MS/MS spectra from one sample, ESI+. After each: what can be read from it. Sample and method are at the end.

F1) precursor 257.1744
81.070 40 C6H9+ (loss of C8H16O4)
93.070 37 C7H9+ (loss of C7H16O4)
95.085 37 C7H11+ (loss of C7H14O4)
119.085 41 C9H11+ (loss of C5H14O4)
133.101 39 C10H13+ (loss of C4H12O4)
135.117 100 C10H15+ (loss of C4H10O4)
140.070 54
141.066 55
155.034 66
175.148 60 C13H19+ (loss of CH6O4)
195.138 82 C12H19O2+ (loss of C2H6O2)
197.081 71
221.153 52 C14H21O2+ (loss of 2 H2O)
239.164 45 C14H23O3+ (loss of H2O)
Assignment: Likely formula C14H24O4 ([M+H]+, ion C14H25O4+). (p = 0.82). RT = 3.4 min

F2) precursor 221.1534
69.070 53 C5H9+ (loss of C9H12O2)
81.070 97 C6H9+ (loss of C8H12O2)
95.085 58 C7H11+ (loss of C7H10O2)
109.101 43 C8H13+ (loss of C6H8O2)
119.085 53 C9H11+ (loss of C5H10O2)
121.101 49
133.101 48 C10H13+ (loss of C4H8O2)
147.117 56 C11H15+ (loss of C3H6O2)
161.132 47 C12H17+ (loss of C2H4O2)
163.112 59 C11H15O+ (loss of C3H6O)
175.148 45 C13H19+ (loss of CH2O2)
203.143 47 C14H19O+ (loss of H2O)
203.179 100
221.153 93 precursor
Assignment: Composition C14H21O2+; not identified further. (p = 1.00). RT = 3.4 min

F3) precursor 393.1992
105.070 1 C8H9+
112.037 1 C3H7NNaO2+
149.023 2 C8H5O3+
150.026 1
183.074 11 C6H12N2NaO3+
207.135 6 C11H20NaO2+ (loss of C7H10N2O4)
251.124 1 C12H20NaO4+ (loss of C6H10N2O2)
258.112 1 C15H16NO3+ (loss of C3H14NNaO3)
279.167 1 C13H24N2NaO3+ (loss of C5H6O3)
304.151 5 C15H23NNaO4+ (loss of C3H7NO2)
322.162 3 C15H25NNaO5+ (loss of C3H5NO)
349.172 1 C16H26N2NaO5+ (loss of C2H4O)
375.185 1
393.199 100 precursor
Assignment: Likely formula C18H30N2O6 ([M+Na]+, ion C18H30N2NaO6+). (p = 0.86). RT = 3.4 min

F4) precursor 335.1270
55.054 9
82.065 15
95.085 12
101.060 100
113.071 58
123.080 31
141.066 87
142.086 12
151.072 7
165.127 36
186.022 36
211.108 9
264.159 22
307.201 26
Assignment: Candidate ion formulas, none certain: C13H23N2O6S+ 0.52. Top candidate: [M+H]+ of C13H22N2O6S. Assuming C13H23N2O6S+: fragment formulas: 211.108 C10H15N2O3+, 186.022 C7H8NO3S+, 165.127 C11H17O+, 142.086 C7H12NO2+, 141.066 C6H9N2O2+, 123.080 C8H11O+, 113.071 C5H9N2O+, 101.060 C5H9O2+, 95.085 C7H11+, 82.065 C5H8N+, 55.054 C4H7+. RT = 3.4 min

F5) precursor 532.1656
81.033 100 C5H5O+
85.028 4 C4H5O2+
109.028 29 C6H5O2+
127.039 35 C6H7O3+
137.023 5 C7H5O3+
139.039 12 C7H7O3+
141.054 17 C7H9O3+
155.034 52 C7H7O4+
157.049 8 C7H9O4+
169.049 7 C8H9O4+
311.076 13 C14H15O8+
465.102 6 C21H21O12+ (loss of CH9NO2)
Assignment: Likely formula C22H26O14 ([M+NH4]+, ion C22H30NO14+). (p = 0.83). RT = 3.4 min

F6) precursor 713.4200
81.070 8 C6H9+
84.081 23 C5H10N+
102.091 6 C5H12NO+
115.039 7 C5H7O3+
123.117 26 C9H15+
159.065 19 C7H11O4+
166.159 7 C11H20N+
202.107 6 C9H16NO4+
216.123 100 C10H18NO4+
217.126 6
285.180 7 C14H25N2O4+
298.201 30 C16H28NO4+
499.300 11 C25H43N2O8+
713.419 33 precursor
Assignment: Tentative composition C36H61N2O12+. (p = 0.67). RT = 3.4 min

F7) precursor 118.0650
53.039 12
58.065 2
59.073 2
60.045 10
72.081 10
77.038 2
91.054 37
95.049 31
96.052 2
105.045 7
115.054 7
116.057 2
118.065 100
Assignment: Composition C8H8N+; not identified further. RT = 3.5 min

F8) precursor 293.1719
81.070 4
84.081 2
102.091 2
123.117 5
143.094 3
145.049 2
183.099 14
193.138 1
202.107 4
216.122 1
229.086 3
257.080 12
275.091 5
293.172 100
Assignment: Low-mass fragments fit 145.049 C6H9O4+, 123.117 C9H15+, 102.091 C5H12NO+, 84.081 C5H10N+, 81.070 C6H9+. RT = 3.5 min

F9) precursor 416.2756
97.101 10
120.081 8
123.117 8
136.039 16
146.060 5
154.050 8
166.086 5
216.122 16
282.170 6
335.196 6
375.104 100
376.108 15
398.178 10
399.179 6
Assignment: Low-mass fragments fit 154.050 C7H8NO3+, 123.117 C9H15+, 120.081 C8H10N+, 97.101 C7H13+. RT = 3.5 min

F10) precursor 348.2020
81.070 4 C6H9+
123.117 5 C9H15+
136.062 100 C5H6N5+
143.094 4
317.099 7
330.193 15 C17H24N5O2+ (loss of H2O)
348.203 85 precursor
Assignment: Likely formula C17H25N5O3 ([M+H]+, ion C17H26N5O3+). (p = 0.75). RT = 3.5 min.
Possible structures for C17H25N5O3 [M+H]+ (probability): O=C(O)CCCCCCCCCCC(=O)Nc1ncnc2nc[nH]c12 (in silico) (16%); none of these (84%)

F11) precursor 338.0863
81.033 5 C5H5O+
109.028 25 C6H5O2+
137.023 5 C7H5O3+
183.101 7
231.065 43 C13H11O4+ (loss of C2H5NO4)
257.044 16 C14H9O5+ (loss of CH7NO3)
259.060 7 C14H11O5+ (loss of CH5NO3)
275.055 5 C14H11O6+ (loss of CH5NO2)
277.070 9 C14H13O6+ (loss of CH3NO2)
303.049 100 C15H11O7+ (loss of H2O + NH3)
304.053 9
Assignment: [M+NH4]+ of C15H12O8; a weak lead is alternarian acid, COc1cc(O)c(C(=O)O)c(-c2c(C)cc(C(=O)O)oc2=O)c1 or something close to it. (p = 0.60). RT = 3.5 min.
Possible structures for C15H12O8 [M+NH4]+ (probability): alternarian acid, COc1cc(O)c(C(=O)O)c(-c2c(C)cc(C(=O)O)oc2=O)c1 (40%); COc1cc(O)cc(-c2c(C)cc(C(=O)O)oc2=O)c1C(=O)O (6%); COc1cc(O)c2c(=O)oc(C(=O)O)c(C(C)=CC(=O)O)c2c1 (5%); COc1cc(O)c(C(=O)O)c(-c2c(C)cc(=O)oc2C(=O)O)c1 (3%); none of these (46%)

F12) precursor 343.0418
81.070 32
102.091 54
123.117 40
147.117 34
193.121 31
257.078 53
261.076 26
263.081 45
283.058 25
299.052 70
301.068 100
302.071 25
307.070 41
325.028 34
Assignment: Mass differences fit CO2 to 299.052. Low-mass fragments fit 123.117 C9H15+, 102.091 C5H12NO+, 81.070 C6H9+. RT = 3.5 min

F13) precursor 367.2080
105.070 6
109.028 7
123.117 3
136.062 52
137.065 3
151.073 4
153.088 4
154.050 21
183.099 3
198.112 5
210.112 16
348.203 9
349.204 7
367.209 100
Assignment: Tentative composition C18H32NaO6+. A better scan would help confirm this. RT = 3.5 min

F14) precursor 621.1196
217.085 5 C13H13O3+
257.078 43 C13H14NaO4+
261.075 5 C14H13O5+
283.058 17 C14H12NaO5+
299.052 9 C14H12NaO6+
301.068 100 C14H14NaO6+
302.071 7
343.042 12 C15H12NaO8+
Assignment: Tentative composition C29H26NaO14+. This ion alone may not settle the call. (p = 0.81). RT = 3.5 min

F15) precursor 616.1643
81.033 10 C5H5O+
217.086 22 C13H13O3+
231.065 12 C13H11O4+
235.096 11 C13H15O4+
243.064 10 C14H11O4+
261.075 70 C14H13O5+
262.079 7
277.070 10 C14H13O6+
279.086 14 C14H15O6+
295.188 7
303.049 100 C15H11O7+
304.053 10
321.059 12
355.148 6 C28H19+
Assignment: Likely formula C29H26O14 ([M+NH4]+, ion C29H30NO14+). A better scan would help confirm this. (p = 0.78). RT = 3.5 min

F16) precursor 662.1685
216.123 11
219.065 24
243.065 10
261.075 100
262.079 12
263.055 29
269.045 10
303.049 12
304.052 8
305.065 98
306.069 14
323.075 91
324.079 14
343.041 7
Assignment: Unknown. RT = 3.6 min

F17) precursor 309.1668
81.070 8 C6H9+
95.085 5 C7H11+
99.080 9 C6H11O+
109.028 6 C6H5O2+
127.039 10 C6H7O3+ (loss of C9H19NaO2)
139.039 9 C7H7O3+ (loss of C8H19NaO2)
165.066 3
171.028 5
265.106 5
273.185 4
278.992 7
286.086 20
291.195 4
309.167 100 precursor
Assignment: Tentative composition C15H26NaO5+. The call may need more than this one scan. (p = 0.68). RT = 3.6 min

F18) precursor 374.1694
81.070 5 C6H9+
97.101 7 C7H13+
102.091 16 C5H12NO+
121.101 6
123.117 8 C9H15+
167.106 14 C10H15O2+
170.060 100 C11H8NO+
171.063 8
185.117 9 C10H17O3+ (loss of C9H7N3O2)
213.111 5 C11H17O4+ (loss of C8H7N3O)
215.083 7
243.183 5
261.075 8 C14H13O5+ (loss of C5H11N3)
344.115 10
Assignment: Tentative composition C19H24N3O5+. A better scan would help confirm this. (p = 0.75). RT = 3.6 min

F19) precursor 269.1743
81.070 21 C6H9+ (loss of C9H16O4)
95.085 20 C7H11+ (loss of C8H14O4)
107.085 23 C8H11+ (loss of C7H14O4)
109.101 18 C8H13+ (loss of C7H12O4)
125.096 23 C8H13O+ (loss of C7H12O3)
135.080 16 C9H11O+ (loss of C6H14O3)
151.111 21 C10H15O+ (loss of C5H10O3)
179.106 21 C11H15O2+ (loss of C4H10O2)
209.117 24 C12H17O3+ (loss of C3H8O)
213.054 100
225.112 18 C12H17O4+ (loss of C3H8)
233.153 36 C15H21O2+ (loss of 2 H2O)
251.163 35 C15H23O3+ (loss of H2O)
269.177 20 precursor
Assignment: Likely formula C15H24O4 ([M+H]+, ion C15H25O4+). (p = 0.75). RT = 3.6 min

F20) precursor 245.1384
71.049 8 C4H7O+ (loss of C8H14O4)
81.070 19 C6H9+ (loss of C6H12O5)
85.065 12 C5H9O+ (loss of C7H12O4)
99.080 7 C6H11O+ (loss of C6H10O4)
121.101 11
131.085 7 C10H11+ (loss of C2H10O5)
145.101 18 C11H13+ (loss of CH8O5)
163.111 14 C11H15O+ (loss of CH6O4)
178.120 17
191.106 23 C12H15O2+ (loss of 3 H2O)
205.131 100
209.117 18 C12H17O3+ (loss of 2 H2O)
217.049 9
227.127 7 C12H19O4+ (loss of H2O)
Assignment: Tentative composition C12H21O5+. (p = 0.63). RT = 3.6 min

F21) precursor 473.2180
81.070 10 C6H9+
116.107 80
123.117 18 C9H15+
139.072 8
151.073 9
159.065 26 C7H11O4+
187.075 9 C12H11O2+
215.070 10 C13H11O3+
216.123 25
219.101 17 C13H15O3+
233.080 11 C13H13O4+
259.096 10 C15H15O4+
277.107 67 C15H17O5+ (loss of C11H16O3)
473.217 100 precursor
Assignment: Tentative composition C26H33O8+. (p = 0.59). RT = 3.6 min

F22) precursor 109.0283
53.039 36 C4H5+ (loss of C2O2)
67.054 20
79.054 2
80.049 2
81.033 40 C5H5O+ (loss of CO)
81.070 8
87.004 16
96.009 2
109.028 100 precursor
Assignment: [M+H-H2O]+ of C6H6O3; best candidate, uncertain: 5-Hydroxymethyl-2-furancarboxaldehyde, O=Cc1ccc(CO)o1. (p = 0.55). RT = 3.6 min.
Possible structures (probability): 5-Hydroxymethyl-2-furancarboxaldehyde, O=Cc1ccc(CO)o1 as [M+H-H2O]+ (55%); 1,4-benzoquinone, O=C1C=CC(=O)C=C1 as [M+H]+ (4%); none of these (41%)

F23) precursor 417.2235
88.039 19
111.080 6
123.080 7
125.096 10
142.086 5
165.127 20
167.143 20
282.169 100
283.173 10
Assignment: Tentative composition C22H34NaO6+. A better scan would help confirm this. Much of the strong signal is not assigned to this ion. RT = 3.6 min

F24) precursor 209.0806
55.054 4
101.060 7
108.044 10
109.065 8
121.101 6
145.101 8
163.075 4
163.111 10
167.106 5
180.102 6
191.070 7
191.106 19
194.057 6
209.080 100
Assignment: Mass differences fit H2O to 191.070, CH2O2 to 163.075. Low-mass fragments fit 109.065 C7H9O+, 101.060 C5H9O2+, 55.054 C4H7+. RT = 3.7 min

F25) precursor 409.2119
105.070 49 C8H9+
292.095 5 C18H14NO3+ (loss of C6H15NO)
334.179 5 C22H24NO2+ (loss of C2H5NO2)
349.190 21 C22H25N2O2+ (loss of C2H4O2)
377.185 100 C23H25N2O3+ (loss of CH4O)
378.188 18
409.212 81 precursor
Assignment: Likely formula C24H28N2O4 ([M+H]+, ion C24H29N2O4+). (p = 0.87). RT = 3.7 min

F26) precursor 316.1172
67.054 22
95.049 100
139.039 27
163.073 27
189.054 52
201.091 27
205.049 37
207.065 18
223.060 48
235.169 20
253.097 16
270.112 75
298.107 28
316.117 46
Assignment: Likely calcium adduct ion: CaC11H22N3O5+. (p = 0.54). RT = 3.7 min

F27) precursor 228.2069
55.054 41 C4H7+ (loss of C8H19N3O)
69.033 32 C4H5O+ (loss of C8H21N3)
69.070 100 C5H9+ (loss of C7H17N3O)
72.081 65 C4H10N+ (loss of C8H16N2O)
81.070 55 C6H9+ (loss of C6H17N3O)
95.085 68 C7H11+ (loss of C5H15N3O)
107.085 34 C8H11+ (loss of C4H15N3O)
109.101 63 C8H13+ (loss of C4H13N3O)
111.116 39 C8H15+ (loss of C4H11N3O)
135.117 35 C10H15+ (loss of C2H11N3O)
137.132 32 C10H17+ (loss of C2H9N3O)
156.138 43 C9H18NO+ (loss of C3H8N2)
183.149 48 C10H19N2O+ (loss of C2H7N)
210.148 94
Assignment: Tentative composition C12H26N3O+. A better scan would help confirm this. (p = 0.89). RT = 3.7 min

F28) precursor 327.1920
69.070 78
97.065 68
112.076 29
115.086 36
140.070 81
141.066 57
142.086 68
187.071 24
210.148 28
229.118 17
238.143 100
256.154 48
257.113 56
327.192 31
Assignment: Candidate ion formulas, none certain: C16H27N2O5+ 0.62. Top candidate: [M+H]+ of C16H26N2O5. Assuming C16H27N2O5+: main product ions: 257.113 C11H17N2O5+, 256.154 C13H22NO4+, 238.143 C13H20NO3+, 229.118 C10H17N2O4+, 210.148 C12H20NO2+, 187.071 C7H11N2O4+, 142.086 C7H12NO2+, 141.066 C6H9N2O2+, 140.070 C7H10NO2+, 115.086 C5H11N2O+, 112.076 C6H10NO+, 97.065 C6H9O+, 69.070 C5H9+. RT = 3.7 min

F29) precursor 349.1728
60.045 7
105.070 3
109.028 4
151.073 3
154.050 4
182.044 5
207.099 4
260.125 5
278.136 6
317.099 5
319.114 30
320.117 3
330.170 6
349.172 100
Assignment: Composition C16H26N2NaO5+; not identified further. This ion alone may not settle the call. RT = 3.8 min

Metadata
Organism: Alternaria
Acquired on: Q Exactive
Run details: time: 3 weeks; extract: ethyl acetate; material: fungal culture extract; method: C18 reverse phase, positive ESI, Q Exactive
Study: Chemical and Genetic Fungal Diversity
Tags: LCMS, ALTERNARIA
Accession: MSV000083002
